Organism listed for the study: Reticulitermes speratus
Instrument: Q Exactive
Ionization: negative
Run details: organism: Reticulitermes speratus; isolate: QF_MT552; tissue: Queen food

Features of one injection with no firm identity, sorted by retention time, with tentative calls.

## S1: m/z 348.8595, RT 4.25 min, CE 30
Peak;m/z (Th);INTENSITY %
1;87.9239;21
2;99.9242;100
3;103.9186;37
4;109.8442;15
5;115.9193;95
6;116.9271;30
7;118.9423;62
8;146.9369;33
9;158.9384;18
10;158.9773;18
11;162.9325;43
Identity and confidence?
Reads as inorganic or metal-containing ion. (p = 0.80)

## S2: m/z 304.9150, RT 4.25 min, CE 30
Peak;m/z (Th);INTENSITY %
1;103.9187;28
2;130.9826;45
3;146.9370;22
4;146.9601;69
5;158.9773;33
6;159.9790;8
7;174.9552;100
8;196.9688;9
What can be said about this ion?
Reads as inorganic or metal-containing ion. (p = 0.80)

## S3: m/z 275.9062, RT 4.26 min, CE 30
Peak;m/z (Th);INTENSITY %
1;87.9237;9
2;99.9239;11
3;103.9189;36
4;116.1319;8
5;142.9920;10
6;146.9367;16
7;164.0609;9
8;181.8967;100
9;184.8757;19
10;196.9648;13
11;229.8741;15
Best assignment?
Reads as inorganic or metal-containing ion. (p = 0.80)

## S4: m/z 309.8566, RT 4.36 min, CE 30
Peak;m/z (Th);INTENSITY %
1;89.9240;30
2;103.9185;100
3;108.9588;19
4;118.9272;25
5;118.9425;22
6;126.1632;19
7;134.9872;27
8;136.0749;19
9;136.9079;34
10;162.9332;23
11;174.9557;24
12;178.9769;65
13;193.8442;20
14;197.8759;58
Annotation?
Reads as inorganic or metal-containing ion. (p = 0.80)

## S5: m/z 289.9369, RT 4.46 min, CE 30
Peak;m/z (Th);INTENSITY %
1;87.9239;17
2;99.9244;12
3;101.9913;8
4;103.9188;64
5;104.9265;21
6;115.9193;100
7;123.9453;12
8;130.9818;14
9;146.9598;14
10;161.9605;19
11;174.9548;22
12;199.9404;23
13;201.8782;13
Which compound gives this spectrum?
Reads as inorganic or metal-containing ion. (p = 0.80)

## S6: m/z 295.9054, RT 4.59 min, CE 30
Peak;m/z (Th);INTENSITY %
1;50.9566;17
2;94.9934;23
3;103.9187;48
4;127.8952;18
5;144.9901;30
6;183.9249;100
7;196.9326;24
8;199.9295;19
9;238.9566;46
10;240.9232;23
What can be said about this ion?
Reads as inorganic or metal-containing ion. (p = 0.80)

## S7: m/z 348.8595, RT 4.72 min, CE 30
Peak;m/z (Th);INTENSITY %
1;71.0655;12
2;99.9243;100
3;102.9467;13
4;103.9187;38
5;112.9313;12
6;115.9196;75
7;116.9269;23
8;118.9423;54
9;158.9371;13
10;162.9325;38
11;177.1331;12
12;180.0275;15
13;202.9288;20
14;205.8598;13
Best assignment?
Reads as inorganic or metal-containing ion. (p = 0.80)

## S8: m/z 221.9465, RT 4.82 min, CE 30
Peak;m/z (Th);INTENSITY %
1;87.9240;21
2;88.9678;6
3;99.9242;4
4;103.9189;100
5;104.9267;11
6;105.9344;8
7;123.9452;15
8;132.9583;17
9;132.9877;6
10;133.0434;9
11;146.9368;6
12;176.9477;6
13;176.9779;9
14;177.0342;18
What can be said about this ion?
Reads as inorganic or metal-containing ion. (p = 0.80)

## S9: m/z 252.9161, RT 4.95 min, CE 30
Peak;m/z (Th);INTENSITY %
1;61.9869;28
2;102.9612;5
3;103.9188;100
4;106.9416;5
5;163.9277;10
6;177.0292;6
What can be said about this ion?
Reads as inorganic or metal-containing ion. (p = 0.80)

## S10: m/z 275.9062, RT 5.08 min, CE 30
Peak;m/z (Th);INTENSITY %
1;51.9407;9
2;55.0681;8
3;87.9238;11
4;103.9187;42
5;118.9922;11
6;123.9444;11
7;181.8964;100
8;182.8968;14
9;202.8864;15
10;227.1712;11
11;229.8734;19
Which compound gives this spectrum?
Reads as inorganic or metal-containing ion. (p = 0.80)

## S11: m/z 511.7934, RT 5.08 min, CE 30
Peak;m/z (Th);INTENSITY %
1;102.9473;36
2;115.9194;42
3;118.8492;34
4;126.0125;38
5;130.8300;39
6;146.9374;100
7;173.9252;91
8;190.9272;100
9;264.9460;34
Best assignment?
Reads as inorganic or metal-containing ion. (p = 0.80)

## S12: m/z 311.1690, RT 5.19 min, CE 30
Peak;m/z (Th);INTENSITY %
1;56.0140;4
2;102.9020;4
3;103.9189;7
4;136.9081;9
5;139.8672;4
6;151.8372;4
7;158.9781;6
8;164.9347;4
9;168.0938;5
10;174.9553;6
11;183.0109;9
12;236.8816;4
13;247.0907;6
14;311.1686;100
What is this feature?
Ion formula probably C17H27O3S-. This scan alone may not settle the call.

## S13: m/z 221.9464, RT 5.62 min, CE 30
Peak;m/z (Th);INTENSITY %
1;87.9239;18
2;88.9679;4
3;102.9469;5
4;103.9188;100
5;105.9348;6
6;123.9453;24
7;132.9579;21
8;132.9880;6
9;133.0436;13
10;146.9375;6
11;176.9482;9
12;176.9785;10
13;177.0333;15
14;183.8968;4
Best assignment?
Reads as inorganic or metal-containing ion. (p = 0.80)

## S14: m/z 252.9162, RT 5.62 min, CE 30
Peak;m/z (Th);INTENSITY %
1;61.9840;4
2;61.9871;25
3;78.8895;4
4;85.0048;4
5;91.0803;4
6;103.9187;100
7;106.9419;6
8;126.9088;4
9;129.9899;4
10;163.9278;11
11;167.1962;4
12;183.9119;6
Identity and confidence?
Reads as inorganic or metal-containing ion. (p = 0.80)

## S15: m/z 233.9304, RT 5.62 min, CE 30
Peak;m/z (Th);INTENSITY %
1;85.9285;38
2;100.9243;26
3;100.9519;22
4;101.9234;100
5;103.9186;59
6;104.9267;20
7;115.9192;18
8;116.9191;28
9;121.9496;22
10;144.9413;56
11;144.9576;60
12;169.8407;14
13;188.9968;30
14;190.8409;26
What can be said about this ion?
Reads as inorganic or metal-containing ion. (p = 0.80) The spectrum may be mixed.
